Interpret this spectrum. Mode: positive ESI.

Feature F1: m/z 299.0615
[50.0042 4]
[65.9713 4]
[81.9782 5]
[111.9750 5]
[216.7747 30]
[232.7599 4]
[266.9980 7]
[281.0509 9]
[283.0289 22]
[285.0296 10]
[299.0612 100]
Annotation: Likely metal adduct ion. This scan alone may not settle the call. It comes off at 3.3 min.

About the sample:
Acquired on: Q Exactive HF
Study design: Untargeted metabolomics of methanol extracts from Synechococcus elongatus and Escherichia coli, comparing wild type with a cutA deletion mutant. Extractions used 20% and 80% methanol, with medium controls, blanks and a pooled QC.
Run type: blank
Project: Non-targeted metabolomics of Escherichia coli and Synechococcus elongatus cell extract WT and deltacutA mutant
Keywords: CutA, PII-like
